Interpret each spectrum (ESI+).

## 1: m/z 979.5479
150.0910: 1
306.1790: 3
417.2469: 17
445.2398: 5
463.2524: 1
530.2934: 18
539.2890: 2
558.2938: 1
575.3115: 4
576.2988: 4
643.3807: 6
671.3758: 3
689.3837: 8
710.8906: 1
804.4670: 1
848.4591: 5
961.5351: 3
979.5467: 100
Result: Losses from the precursor: H2O to 961.5351. Fragments with one fitting formula: 150.0910 C9H12NO+. No formula scored well. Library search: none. Retention time: 3.9 min.

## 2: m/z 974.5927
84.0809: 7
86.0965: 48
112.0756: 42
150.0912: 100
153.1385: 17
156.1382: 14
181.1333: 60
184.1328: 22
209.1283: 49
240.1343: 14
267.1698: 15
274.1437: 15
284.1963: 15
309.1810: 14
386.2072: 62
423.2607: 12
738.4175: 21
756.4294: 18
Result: Fragments with one fitting formula: 156.1382 C9H18NO+, 153.1385 C9H17N2+, 150.0912 C9H12NO+, 112.0756 C6H10NO+, 86.0965 C5H12N+, 84.0809 C5H10N+. Commonly read as 86.0965 (leucine or isoleucine immonium), though other structures fit. No formula scored well. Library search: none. Retention time: 3.9 min.

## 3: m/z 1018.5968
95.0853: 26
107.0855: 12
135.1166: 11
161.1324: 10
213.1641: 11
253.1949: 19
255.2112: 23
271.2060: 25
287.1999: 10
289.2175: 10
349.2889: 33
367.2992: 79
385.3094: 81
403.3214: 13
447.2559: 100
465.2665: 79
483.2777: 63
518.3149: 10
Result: Fragments with one fitting formula: 161.1324 C12H17+, 135.1166 C10H15+, 107.0855 C8H11+, 95.0853 C7H11+. No formula scored well. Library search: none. Retention time: 4.0 min.

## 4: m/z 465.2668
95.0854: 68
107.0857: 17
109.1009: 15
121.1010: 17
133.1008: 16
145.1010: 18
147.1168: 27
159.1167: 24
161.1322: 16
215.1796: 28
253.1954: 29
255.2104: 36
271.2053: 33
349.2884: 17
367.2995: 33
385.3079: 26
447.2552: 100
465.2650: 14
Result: Losses from the precursor: H2O to 447.2552. Ranked ion formulas (unconfirmed): C26H41O5S+ (91% of fragment height). Assuming C26H41O5S+: peaks explained: 447.2552 C26H39O4S+, 367.2995 C26H39O+, 271.2053 C19H27O+, 255.2104 C19H27+, 253.1954 C19H25+, 215.1796 C16H23+, 161.1322 C12H17+, 159.1167 C12H15+, 147.1168 C11H15+, 145.1010 C11H13+, 133.1008 C10H13+, 121.1010 C9H13+, 109.1009 C8H13+, 107.0857 C8H11+, 95.0854 C7H11+. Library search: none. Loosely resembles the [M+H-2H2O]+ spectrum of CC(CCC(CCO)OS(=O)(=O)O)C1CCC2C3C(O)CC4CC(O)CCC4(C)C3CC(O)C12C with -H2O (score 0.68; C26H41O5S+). Retention time: 4.0 min.

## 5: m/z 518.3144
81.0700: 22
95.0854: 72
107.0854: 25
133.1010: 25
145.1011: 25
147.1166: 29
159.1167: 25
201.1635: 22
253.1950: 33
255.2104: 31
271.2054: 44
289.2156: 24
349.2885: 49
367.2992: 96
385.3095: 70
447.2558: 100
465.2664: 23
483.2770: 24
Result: Losses from the precursor: H2O + NH3 to 483.2770. Fragments with one fitting formula: 159.1167 C12H15+, 147.1166 C11H15+, 145.1011 C11H13+, 133.1010 C10H13+, 107.0854 C8H11+, 95.0854 C7H11+, 81.0700 C6H9+. No formula scored well. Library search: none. Retention time: 4.0 min.

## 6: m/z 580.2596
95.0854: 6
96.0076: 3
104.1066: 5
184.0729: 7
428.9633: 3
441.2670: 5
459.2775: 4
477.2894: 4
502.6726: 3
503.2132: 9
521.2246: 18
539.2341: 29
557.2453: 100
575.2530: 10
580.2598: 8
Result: Fragments with one fitting formula: 104.1066 C5H14NO+, 95.0854 C7H11+. No formula scored well. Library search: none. Retention time: 4.0 min.

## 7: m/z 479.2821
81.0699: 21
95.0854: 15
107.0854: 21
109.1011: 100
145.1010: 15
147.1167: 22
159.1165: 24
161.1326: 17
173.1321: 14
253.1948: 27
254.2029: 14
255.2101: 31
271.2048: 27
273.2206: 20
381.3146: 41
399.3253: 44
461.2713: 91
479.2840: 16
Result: Ion formula probably C27H43O5S+. Retention time: 4.1 min.
Peak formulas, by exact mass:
- 81.0699 C6H9+
- 95.0854 C7H11+
- 107.0854 C8H11+
- 109.1011 C8H13+
- 145.1010 C11H13+
- 147.1167 C11H15+
- 159.1165 C12H15+
- 161.1326 C12H17+
- 173.1321 C13H17+
- 253.1948 C19H25+
- 254.2029 C19H26+•
- 255.2101 C19H27+
- 271.2048 C19H27O+
- 273.2206 C19H29O+
- 381.3146 C27H41O+ (H2O4S lost)
- 399.3253 C27H43O2+ (SO3 lost)
- 461.2713 C27H41O4S+ (H2O lost)
- 479.2840 precursor

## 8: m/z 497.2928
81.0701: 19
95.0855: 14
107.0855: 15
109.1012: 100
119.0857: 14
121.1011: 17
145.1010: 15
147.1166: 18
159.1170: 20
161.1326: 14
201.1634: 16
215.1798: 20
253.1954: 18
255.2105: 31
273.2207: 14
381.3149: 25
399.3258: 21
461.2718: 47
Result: Losses from the precursor: 2 H2O to 461.2718. Ranked ion formulas (unconfirmed): C27H45O6S+ (95% of fragment height). Assuming C27H45O6S+: main product ions: 461.2718 C27H41O4S+, 399.3258 C27H43O2+, 273.2207 C19H29O+, 255.2105 C19H27+, 253.1954 C19H25+, 215.1798 C16H23+, 201.1634 C15H21+, 161.1326 C12H17+, 159.1170 C12H15+, 147.1166 C11H15+, 145.1010 C11H13+, 121.1011 C9H13+, 119.0857 C9H11+, 109.1012 C8H13+, 107.0855 C8H11+, 95.0855 C7H11+, 81.0701 C6H9+. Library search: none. Retention time: 4.1 min.

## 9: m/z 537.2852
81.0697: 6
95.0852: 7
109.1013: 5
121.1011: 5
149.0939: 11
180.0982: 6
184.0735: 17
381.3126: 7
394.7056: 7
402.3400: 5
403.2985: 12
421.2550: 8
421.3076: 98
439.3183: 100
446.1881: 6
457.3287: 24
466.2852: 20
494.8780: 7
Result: Ion formula probably C27H46NaO7S+. Retention time: 4.1 min.
Peak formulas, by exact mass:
- 81.0697 C6H9+
- 95.0852 C7H11+
- 109.1013 C8H13+
- 121.1011 C9H13+
- 149.0939 C8H14NaO+
- 184.0735 C9H12O4+•
- 381.3126 C25H42NaO+
- 421.2550 C22H38NaO6+
- 439.3183 C27H44NaO3+ (H2O4S lost)
- 457.3287 C27H46NaO4+ (SO3 lost)

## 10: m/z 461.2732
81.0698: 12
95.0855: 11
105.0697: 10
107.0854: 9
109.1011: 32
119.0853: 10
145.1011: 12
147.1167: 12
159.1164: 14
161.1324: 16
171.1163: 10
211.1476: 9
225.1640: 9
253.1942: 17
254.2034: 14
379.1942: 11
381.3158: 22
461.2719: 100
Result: Losses from the precursor: SO3 to 381.3158. Fragments with one fitting formula: 171.1163 C13H15+, 161.1324 C12H17+, 159.1164 C12H15+, 147.1167 C11H15+, 145.1011 C11H13+, 119.0853 C9H11+, 109.1011 C8H13+, 107.0854 C8H11+, 105.0697 C8H9+, 95.0855 C7H11+, 81.0698 C6H9+. No formula scored well. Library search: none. Retention time: 4.1 min.

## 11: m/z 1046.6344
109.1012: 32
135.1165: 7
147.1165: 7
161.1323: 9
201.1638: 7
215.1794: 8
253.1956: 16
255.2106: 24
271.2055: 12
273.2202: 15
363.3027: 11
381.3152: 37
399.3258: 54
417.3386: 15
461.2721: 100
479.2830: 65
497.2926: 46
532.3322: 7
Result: Fragments with one fitting formula: 161.1323 C12H17+, 147.1165 C11H15+, 135.1165 C10H15+, 109.1012 C8H13+. No formula scored well. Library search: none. Retention time: 4.1 min.

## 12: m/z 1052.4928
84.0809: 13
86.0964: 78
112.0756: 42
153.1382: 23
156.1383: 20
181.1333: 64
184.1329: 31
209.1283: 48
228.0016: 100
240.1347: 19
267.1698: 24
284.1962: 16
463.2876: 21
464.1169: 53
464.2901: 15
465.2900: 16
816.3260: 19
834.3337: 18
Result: Fragments with one fitting formula: 156.1383 C9H18NO+, 153.1382 C9H17N2+, 112.0756 C6H10NO+, 86.0964 C5H12N+, 84.0809 C5H10N+. No formula scored well. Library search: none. Retention time: 4.1 min.

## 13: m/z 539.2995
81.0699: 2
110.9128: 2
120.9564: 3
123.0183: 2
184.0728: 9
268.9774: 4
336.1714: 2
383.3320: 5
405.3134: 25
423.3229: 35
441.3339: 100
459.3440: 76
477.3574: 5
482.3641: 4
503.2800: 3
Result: Ion C27H48NaO7S+, likely [M+Na]+ of C27H48O7S; structure open. Likely class: Steroids and steroid derivatives. Retention time: 4.1 min.
Peak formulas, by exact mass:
- 441.3339 C27H46NaO3+ (H2O4S lost)
- 459.3440 C27H48NaO4+ (SO3 lost)

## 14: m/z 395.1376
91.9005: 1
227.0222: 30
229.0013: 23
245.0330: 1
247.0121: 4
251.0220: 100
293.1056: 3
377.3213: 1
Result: Ranked ion formulas (unconfirmed): C16H27O9S+ (92% of fragment height). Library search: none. Retention time: 4.2 min.

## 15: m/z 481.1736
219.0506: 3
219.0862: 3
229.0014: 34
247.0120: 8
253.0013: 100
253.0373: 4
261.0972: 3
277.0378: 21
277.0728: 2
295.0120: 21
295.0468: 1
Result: Ranked ion formulas (unconfirmed): C20H33O11S+ (96% of fragment height). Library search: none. Retention time: 4.3 min.

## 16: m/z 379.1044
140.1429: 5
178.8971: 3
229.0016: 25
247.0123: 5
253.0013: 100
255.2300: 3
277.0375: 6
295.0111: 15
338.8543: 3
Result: Fragments with one fitting formula: 140.1429 C9H18N+. Ranked ion formulas (unconfirmed): C15H23O9S+ (76% of fragment height). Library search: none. Retention time: 4.3 min.

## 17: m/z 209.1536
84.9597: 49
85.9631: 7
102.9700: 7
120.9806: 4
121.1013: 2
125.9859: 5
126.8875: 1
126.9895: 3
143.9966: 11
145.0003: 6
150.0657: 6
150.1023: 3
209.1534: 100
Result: Ion formula probably C13H21O2+. The call may need more than this one scan. Retention time: 4.6 min.

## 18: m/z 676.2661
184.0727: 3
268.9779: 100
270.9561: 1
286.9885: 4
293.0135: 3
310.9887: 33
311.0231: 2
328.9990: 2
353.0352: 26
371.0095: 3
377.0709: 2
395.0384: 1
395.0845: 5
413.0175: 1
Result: No formula scored well. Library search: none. Retention time: 4.8 min.

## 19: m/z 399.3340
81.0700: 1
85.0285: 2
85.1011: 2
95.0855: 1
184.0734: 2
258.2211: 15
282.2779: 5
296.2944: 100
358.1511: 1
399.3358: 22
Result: Ion formula probably C26H43N2O+. Retention time: 4.8 min.
Peak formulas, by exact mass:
- 258.2211 C18H28N+
- 282.2779 C18H36NO+
- 296.2944 C19H38NO+
- 399.3358 precursor

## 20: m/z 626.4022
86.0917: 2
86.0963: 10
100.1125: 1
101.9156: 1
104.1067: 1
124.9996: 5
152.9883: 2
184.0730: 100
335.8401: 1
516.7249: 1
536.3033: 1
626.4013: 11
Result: Ranked ion formulas (unconfirmed): C30H61NO10P+ (77% of fragment height); C35H57NNaO7+ (72% of fragment height). The first would be C30H60NO10P as [M+H]+. Assuming C30H61NO10P+: main product ions: 184.0730 C5H15NO4P+, 124.9996 C2H6O4P+, 86.0963 C5H12N+. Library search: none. Retention time: 5.0 min.

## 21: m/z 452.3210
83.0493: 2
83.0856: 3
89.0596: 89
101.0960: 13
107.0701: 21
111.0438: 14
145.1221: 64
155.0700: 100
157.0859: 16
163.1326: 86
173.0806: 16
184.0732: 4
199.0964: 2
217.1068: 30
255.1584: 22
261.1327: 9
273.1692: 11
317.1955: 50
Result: [M+NH4]+ of C22H42O8, probably Bis[2-(2-butoxyethoxy)ethyl] hexandioate, CCCCOCCOCCOC(=O)CCCCC(=O)OCCOCCOCCCC. Retention time: 5.1 min.
Peak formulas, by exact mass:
- 89.0596 C4H9O2+
- 101.0960 C6H13O+
- 107.0701 C4H11O3+
- 111.0438 C6H7O2+
- 145.1221 C8H17O2+
- 155.0700 C8H11O3+
- 157.0859 C8H13O3+
- 163.1326 C8H19O3+
- 173.0806 C8H13O4+
- 217.1068 C10H17O5+
Ranked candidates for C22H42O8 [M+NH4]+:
- Bis[2-(2-butoxyethoxy)ethyl] hexandioate, CCCCOCCOCCOC(=O)CCCCC(=O)OCCOCCOCCCC 71%
- bis[2-(2-butoxyethoxy)ethyl] 2-propylpropanedioate, CCCCOCCOCCOC(=O)C(CCC)C(=O)OCCOCCOCCCC 3%
- none of these 26%

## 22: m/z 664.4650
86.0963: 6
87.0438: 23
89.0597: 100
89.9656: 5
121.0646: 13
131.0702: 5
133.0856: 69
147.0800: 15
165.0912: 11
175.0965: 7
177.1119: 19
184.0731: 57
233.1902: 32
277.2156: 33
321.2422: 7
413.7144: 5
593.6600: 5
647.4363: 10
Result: Fragments with one fitting formula: 165.0912 C10H13O2+, 133.0856 C6H13O3+, 131.0702 C6H11O3+, 121.0646 C8H9O+, 89.0597 C4H9O2+, 87.0438 C4H7O2+, 86.0963 C5H12N+. Commonly read as 133.0856 (polyethylene glycol unit), 89.0597 (polyethylene glycol unit), though other structures fit. No formula scored well. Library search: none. Retention time: 5.1 min.

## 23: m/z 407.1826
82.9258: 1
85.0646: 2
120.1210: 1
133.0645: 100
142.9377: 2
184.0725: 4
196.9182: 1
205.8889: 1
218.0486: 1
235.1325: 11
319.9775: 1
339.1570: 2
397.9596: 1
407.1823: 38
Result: Ion formula probably C23H28NaO5+. Likely class: Benzene and substituted derivatives. Retention time: 5.1 min.
Peak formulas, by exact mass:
- 133.0645 C9H9O+
- 235.1325 C14H19O3+
- 407.1823 precursor

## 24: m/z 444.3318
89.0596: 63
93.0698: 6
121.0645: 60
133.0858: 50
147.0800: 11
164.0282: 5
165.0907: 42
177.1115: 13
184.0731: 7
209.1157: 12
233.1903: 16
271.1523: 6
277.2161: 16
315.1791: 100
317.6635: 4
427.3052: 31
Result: [M+NH4]+ of C24H42O6, probably CC(C)(C)CC(C)(C)c1ccc(OCCOCCOCCOCCOCCO)cc1. Likely class: Benzene and substituted derivatives. Retention time: 5.1 min.
Peak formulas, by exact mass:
- 93.0698 C7H9+
- 121.0645 C8H9O+
- 147.0800 C10H11O+
- 165.0907 C10H13O2+
- 233.1903 C16H25O+
- 315.1791 C16H27O6+
- 427.3052 C24H43O6+ (NH3 lost)
Ranked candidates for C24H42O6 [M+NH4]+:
- CC(C)(C)CC(C)(C)c1ccc(OCCOCCOCCOCCOCCO)cc1 76%
- none of these 24%

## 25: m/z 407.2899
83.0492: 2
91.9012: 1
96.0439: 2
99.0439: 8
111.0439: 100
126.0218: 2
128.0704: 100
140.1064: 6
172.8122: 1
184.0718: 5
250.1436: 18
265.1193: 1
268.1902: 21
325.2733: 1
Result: [M+H]+ of C23H38N2O4, probably Ypaoamide B, COC(=CC(=O)N1C(=O)C=CC1CC(C)C)CCNC(=O)CCCCC(C)(C)C. Likely class: Carboxylic acids and derivatives. Retention time: 5.2 min.
Peak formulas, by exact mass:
- 99.0439 C5H7O2+
- 111.0439 C6H7O2+
- 128.0704 C6H10NO2+
- 140.1064 C8H14NO+
- 250.1436 C14H20NO3+
- 268.1902 C15H26NO3+
Ranked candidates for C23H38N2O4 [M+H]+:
- Ypaoamide B, COC(=CC(=O)N1C(=O)C=CC1CC(C)C)CCNC(=O)CCCCC(C)(C)C 74%
- none of these 26%

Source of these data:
Organism: Tunicata
Mass spectrometer: Q Exactive
Preparation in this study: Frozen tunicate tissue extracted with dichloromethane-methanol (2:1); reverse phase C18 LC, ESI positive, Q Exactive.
Run details: material: tunicate tissue; extract: dichloromethane-methanol (2:1); strain: Didemnum sp - Orange; method: C18 reverse phase, ESI positive, Q Exactive
Study: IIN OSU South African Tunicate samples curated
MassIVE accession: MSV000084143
